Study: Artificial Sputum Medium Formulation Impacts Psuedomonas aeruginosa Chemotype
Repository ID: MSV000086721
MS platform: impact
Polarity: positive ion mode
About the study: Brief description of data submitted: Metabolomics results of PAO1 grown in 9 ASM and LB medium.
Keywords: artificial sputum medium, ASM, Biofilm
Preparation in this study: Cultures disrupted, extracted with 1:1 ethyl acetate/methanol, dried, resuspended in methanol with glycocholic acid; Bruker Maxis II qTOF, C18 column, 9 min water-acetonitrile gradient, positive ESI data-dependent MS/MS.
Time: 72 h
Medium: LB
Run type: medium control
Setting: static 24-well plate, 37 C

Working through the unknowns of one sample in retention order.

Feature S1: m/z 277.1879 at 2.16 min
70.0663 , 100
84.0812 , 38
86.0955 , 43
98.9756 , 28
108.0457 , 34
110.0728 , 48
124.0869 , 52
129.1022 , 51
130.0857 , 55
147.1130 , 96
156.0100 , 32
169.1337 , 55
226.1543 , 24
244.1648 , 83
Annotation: Small ions: 86.0955 C5H12N+, 84.0812 C5H10N+, 70.0663 C4H8N+. Often a marker: 86.0955 (leucine or isoleucine immonium), 84.0812 (lysine or pipecolate immonium), 70.0663 (proline immonium); isomers are possible.

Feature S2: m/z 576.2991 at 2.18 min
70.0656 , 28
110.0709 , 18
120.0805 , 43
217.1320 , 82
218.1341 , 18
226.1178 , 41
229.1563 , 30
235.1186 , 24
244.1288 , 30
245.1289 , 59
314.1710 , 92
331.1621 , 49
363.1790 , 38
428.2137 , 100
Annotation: Small ions: 120.0805 C8H10N+, 70.0656 C4H8N+. Often a marker: 120.0805 (phenylalanine immonium), 70.0656 (proline immonium); isomers are possible.

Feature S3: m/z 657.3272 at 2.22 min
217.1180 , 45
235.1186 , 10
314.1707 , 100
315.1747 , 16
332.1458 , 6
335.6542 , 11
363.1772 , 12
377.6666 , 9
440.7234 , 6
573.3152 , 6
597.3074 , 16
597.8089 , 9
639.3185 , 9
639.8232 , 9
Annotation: Ranked ion formulas (unconfirmed): C40H46N2NaO5+, score 0.35. Mass differences fit C2H4O2 to 597.3074.

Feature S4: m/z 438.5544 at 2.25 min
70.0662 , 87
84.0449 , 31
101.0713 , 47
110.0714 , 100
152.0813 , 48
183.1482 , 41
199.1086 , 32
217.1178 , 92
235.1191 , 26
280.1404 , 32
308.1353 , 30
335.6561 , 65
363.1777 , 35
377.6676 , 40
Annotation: Small ions: 101.0713 C4H9N2O+, 84.0449 C4H6NO+, 70.0662 C4H8N+. Often a marker: 84.0449 (glutamate or glutamine fragment), 70.0662 (proline immonium); isomers are possible.

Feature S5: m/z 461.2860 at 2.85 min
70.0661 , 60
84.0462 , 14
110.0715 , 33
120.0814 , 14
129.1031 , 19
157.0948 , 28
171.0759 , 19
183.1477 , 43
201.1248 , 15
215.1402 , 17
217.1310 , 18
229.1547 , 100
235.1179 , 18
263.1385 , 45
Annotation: Small ions: 129.1031 C6H13N2O+, 120.0814 C8H10N+, 70.0661 C4H8N+. Often a marker: 70.0661 (proline immonium); isomers are possible.

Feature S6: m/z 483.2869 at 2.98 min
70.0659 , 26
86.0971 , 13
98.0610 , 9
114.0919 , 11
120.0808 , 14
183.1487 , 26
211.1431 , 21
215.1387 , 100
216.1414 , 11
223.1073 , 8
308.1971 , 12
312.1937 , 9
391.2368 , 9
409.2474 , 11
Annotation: Ranked ion formulas (unconfirmed): C25H43N2O5S+, score 0.15. Small ions: 120.0808 C8H10N+, 98.0610 C5H8NO+, 86.0971 C5H12N+, 70.0659 C4H8N+. Often a marker: 70.0659 (proline immonium); isomers are possible.

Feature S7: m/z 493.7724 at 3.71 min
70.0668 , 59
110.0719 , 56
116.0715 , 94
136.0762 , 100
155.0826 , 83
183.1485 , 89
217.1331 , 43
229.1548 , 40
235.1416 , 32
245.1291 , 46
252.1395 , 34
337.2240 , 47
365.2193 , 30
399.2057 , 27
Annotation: Small ions: 116.0715 C5H10NO2+.

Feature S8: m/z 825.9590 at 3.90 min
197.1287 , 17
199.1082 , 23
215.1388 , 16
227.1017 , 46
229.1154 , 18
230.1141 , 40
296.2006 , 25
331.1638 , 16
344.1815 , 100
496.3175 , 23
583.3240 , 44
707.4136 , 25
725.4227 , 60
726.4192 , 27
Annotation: Unassigned.

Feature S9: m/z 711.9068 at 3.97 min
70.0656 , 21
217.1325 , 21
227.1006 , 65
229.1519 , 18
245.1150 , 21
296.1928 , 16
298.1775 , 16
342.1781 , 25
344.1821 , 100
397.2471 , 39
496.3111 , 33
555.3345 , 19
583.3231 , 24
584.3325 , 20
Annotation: Small ions: 70.0656 C4H8N+. Often a marker: 70.0656 (proline immonium); isomers are possible.

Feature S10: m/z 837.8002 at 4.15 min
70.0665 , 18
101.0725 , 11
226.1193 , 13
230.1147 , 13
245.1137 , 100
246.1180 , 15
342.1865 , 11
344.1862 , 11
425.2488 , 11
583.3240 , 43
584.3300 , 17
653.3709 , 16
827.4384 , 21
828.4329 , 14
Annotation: Small ions: 70.0665 C4H8N+. Often a marker: 70.0665 (proline immonium); isomers are possible.

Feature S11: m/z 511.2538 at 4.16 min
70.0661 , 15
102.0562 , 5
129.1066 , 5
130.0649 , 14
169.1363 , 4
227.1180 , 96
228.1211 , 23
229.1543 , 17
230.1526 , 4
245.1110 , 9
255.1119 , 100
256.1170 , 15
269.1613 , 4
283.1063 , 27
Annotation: Likely formula C27H34N4O6 ([M+H]+, ion C27H35N4O6+). Confidence 0.88.
Fragment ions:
70.0661 C4H8N+
102.0562 C4H8NO2+
130.0649 C9H8N+
227.1180 C14H15N2O+
229.1543 C11H21N2O3+
255.1119 C15H15N2O2+
269.1613 C12H21N4O3+
283.1063 C16H15N2O3+

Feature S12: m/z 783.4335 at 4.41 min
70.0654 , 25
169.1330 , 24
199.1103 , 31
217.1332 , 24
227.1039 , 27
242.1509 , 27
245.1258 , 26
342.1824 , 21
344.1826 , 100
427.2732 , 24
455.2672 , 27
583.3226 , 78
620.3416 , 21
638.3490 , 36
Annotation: Small ions: 70.0654 C4H8N+. Often a marker: 70.0654 (proline immonium); isomers are possible.

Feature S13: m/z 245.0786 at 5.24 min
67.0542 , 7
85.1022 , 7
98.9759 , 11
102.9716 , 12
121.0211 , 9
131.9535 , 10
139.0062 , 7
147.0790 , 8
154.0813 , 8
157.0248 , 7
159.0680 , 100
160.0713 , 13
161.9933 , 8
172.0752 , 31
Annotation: Small ions: 85.1022 C6H13+, 67.0542 C5H7+.

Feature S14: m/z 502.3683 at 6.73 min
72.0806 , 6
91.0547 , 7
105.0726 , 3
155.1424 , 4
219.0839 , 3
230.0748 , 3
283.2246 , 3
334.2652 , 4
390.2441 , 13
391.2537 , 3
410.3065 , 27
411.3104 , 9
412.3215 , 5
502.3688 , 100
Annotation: Tentative composition C34H48NO2+. Confidence 0.57.
Fragment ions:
72.0806 C4H10N+
91.0547 C7H7+
155.1424 C10H19O+
390.2441 C26H32NO2+
410.3065 C27H40NO2+ (loss of C7H8)
412.3215 C27H42NO2+ (loss of C7H6)
502.3688 C34H48NO2+ (precursor)

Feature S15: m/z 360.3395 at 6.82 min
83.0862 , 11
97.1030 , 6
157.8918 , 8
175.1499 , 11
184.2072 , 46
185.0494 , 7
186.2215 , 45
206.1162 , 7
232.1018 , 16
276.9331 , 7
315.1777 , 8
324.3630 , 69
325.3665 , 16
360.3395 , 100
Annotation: Mass differences fit HCl to 324.3630. Small ions: 83.0862 C6H11+.

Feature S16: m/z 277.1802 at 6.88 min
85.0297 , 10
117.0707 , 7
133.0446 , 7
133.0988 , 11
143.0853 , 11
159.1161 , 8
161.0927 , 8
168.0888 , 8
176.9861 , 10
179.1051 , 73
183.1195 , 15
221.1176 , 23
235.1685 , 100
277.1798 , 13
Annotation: Likely formula C17H24O3 ([M+H]+, ion C17H25O3+). Confidence 0.77.
Fragment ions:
85.0297 C4H5O2+
117.0707 C9H9+
143.0853 C11H11+
159.1161 C12H15+
221.1176 C13H17O3+ (loss of C4H8)
235.1685 C15H23O2+ (loss of C2H2O)
277.1798 C17H25O3+ (precursor)

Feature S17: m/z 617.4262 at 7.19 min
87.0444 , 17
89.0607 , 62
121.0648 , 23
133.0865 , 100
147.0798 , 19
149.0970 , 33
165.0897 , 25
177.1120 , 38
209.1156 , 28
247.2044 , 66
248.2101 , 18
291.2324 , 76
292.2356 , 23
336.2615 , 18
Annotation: Likely Nonoxynol-9, CCCCCCCCCc1ccc(OCCOCCOCCOCCOCCOCCOCCOCCOCCO)cc1 or a close isomer (C33H60O10, [M+H]+). Confidence 0.86.
Candidates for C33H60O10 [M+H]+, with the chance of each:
Nonoxynol-9, CCCCCCCCCc1ccc(OCCOCCOCCOCCOCCOCCOCCOCCOCCO)cc1: 36%
CCC(C)CC(C)(CC)c1ccc(OCCOCCOCCOCCOCCOCCOCCOCCOCCO)cc1: 13%
CCC(C)CCC(CC)c1ccc(OCCOCCOCCOCCOCCOCCOCCOCCOCCO)cc1: 9%
CCCCCCC(C)(C)c1ccc(OCCOCCOCCOCCOCCOCCOCCOCCOCCO)cc1: 6%
other: 36%
Fragment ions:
87.0444 C4H7O2+
89.0607 C4H9O2+
121.0648 C8H9O+
133.0865 C6H13O3+
147.0798 C10H11O+
149.0970 C10H13O+
177.1120 C8H17O4+
247.2044 C17H27O+
291.2324 C19H31O2+

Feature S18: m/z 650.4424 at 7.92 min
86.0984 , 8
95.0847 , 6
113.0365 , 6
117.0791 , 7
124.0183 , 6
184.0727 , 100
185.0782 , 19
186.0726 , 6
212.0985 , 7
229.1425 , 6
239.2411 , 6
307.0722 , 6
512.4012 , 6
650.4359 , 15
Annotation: Tentative composition C33H65NO9P+. A better scan would help confirm this. Confidence 0.56.
Fragment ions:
95.0847 C7H11+
113.0365 C2H10O3P+
184.0727 C5H15NO4P+
229.1425 C12H21O4+
307.0722 C15H16O5P+
650.4359 C33H65NO9P+ (precursor)

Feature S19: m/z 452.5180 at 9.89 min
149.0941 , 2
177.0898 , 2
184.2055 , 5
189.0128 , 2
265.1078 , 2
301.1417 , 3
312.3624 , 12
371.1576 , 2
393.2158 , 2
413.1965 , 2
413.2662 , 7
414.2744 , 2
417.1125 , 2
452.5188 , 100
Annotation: Likely formula C31H66N ([M]+, ion C31H66N+).

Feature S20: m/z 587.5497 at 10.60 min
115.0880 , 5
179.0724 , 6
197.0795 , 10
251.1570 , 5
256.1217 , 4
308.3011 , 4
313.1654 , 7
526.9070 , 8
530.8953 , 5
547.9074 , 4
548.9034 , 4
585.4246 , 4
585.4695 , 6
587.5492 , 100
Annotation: Tentative composition C36H72N2NaO2+. Another ion of the same compound would help confirm this.

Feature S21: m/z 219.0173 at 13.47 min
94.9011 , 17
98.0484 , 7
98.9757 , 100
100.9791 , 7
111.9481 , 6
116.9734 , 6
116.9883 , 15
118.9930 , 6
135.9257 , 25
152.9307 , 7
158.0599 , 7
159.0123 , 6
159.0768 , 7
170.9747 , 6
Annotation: Reads as inorganic or metal-containing ion. Confidence 0.80.

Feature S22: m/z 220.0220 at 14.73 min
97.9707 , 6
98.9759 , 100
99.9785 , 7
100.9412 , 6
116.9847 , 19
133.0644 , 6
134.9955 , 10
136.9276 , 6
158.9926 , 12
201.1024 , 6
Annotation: Reads as inorganic or metal-containing ion. A better scan would help confirm this. Confidence 0.74.
